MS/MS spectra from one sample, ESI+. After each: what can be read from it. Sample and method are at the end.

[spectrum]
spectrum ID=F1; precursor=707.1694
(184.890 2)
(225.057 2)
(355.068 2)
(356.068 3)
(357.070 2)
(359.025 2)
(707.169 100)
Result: Likely siloxane background ion. This scan alone may not settle the call. Eluted at 573 s.

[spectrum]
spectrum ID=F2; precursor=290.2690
(115.959 8)
(118.085 6)
(133.970 7)
(242.249 100) C15H32NO+ (loss of CH4O2)
(243.249 18)
(272.258 7) C16H34NO2+ (loss of H2O)
(288.270 5)
(290.268 36) precursor
Result: Tentative composition C16H36NO3+. Another ion of the same compound would help confirm this. Eluted at 320 s.

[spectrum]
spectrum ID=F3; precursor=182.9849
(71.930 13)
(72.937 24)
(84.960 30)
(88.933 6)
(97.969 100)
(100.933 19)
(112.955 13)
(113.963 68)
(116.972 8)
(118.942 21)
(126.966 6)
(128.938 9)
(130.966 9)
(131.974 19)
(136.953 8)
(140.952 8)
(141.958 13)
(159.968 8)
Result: Likely inorganic or metal-containing ion. Eluted at 746 s.

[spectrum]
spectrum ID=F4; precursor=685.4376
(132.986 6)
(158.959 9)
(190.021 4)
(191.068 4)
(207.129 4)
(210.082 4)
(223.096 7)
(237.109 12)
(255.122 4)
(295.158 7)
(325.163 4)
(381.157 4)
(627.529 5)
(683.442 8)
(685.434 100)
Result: Tentative composition C42H63NaO4P+. Another ion of the same compound would help confirm this. Eluted at 672 s.

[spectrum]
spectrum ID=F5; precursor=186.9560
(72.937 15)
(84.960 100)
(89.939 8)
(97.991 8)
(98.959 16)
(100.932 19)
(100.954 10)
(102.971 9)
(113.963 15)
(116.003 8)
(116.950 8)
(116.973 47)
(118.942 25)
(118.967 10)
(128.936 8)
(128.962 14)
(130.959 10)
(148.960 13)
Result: Likely inorganic or metal-containing ion. Eluted at 746 s.

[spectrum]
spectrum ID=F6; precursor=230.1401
(66.034 7) C4H4N+
(82.065 10) C5H8N+
(84.960 15)
(107.061 37) C6H7N2+
(118.965 7)
(124.086 72) C6H10N3+
(137.969 5)
(148.087 50) C8H10N3+ (loss of C4H6N2)
(149.081 21) C7H9N4+ (loss of C5H7N)
(150.953 5)
(158.927 6)
(172.087 14) C10H10N3+ (loss of C2H6N2)
(189.114 23) C10H13N4+ (loss of C2H3N)
(190.119 6)
(230.139 100) precursor
Result: Tentative composition C12H16N5+. This scan alone may not settle the call. Eluted at 736 s.

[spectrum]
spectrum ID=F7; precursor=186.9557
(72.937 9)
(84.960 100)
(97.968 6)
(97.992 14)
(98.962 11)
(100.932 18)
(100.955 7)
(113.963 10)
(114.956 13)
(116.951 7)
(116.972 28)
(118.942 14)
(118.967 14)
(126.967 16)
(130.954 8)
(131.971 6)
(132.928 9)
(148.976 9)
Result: Likely inorganic or metal-containing ion. Eluted at 741 s.

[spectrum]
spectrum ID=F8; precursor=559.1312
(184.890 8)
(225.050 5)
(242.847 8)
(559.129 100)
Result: Tentative composition C25H27N4O7S2+. This scan alone may not settle the call. Eluted at 510 s.

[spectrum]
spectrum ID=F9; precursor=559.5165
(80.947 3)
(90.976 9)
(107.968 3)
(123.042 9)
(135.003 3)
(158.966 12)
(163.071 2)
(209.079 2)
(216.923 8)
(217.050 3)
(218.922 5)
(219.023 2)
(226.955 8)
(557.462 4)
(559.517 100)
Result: Likely inorganic or metal-containing ion. Eluted at 703 s.

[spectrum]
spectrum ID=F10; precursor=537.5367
(90.975 5)
(281.294 18) C18H37N2+
(282.279 100) C18H36NO+
(283.283 20)
(299.305 22) C18H39N2O+
Result: Likely formula C34H68N2O2 ([M+H]+, ion C34H69N2O2+). This scan alone may not settle the call. Eluted at 690 s.
Possible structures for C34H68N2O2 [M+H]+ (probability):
N-[2-(hexadecanoylamino)ethyl]hexadecanamide, CCCCCCCCCCCCCCCC(=O)NCCNC(=O)CCCCCCCCCCCCCCC: 0.32
2-hexyl-N-[2-(2-hexyldecanoylamino)ethyl]decanamide, CCCCCCCCC(CCCCCC)C(=O)NCCNC(=O)C(CCCCCC)CCCCCCCC: 0.05
none of these: 0.63

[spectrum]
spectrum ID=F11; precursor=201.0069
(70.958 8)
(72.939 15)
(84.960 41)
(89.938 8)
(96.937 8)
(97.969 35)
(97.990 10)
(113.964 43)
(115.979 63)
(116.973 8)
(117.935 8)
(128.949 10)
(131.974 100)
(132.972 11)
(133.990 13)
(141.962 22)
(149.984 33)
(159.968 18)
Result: Likely inorganic or metal-containing ion. Eluted at 747 s.

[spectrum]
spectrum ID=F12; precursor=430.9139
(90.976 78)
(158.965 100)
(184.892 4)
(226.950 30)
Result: Reads as salt cluster ion (C6H6O12Na7+). Eluted at 731 s.

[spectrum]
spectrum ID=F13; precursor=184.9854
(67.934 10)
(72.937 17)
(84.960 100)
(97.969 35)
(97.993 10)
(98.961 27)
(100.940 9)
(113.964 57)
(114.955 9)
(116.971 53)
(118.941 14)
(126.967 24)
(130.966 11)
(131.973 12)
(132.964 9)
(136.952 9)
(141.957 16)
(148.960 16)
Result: Likely inorganic or metal-containing ion. Eluted at 739 s.

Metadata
MS platform: maXis
Material: standard mix
Method: C18 positive ESI maXis
Run type: standard
Project: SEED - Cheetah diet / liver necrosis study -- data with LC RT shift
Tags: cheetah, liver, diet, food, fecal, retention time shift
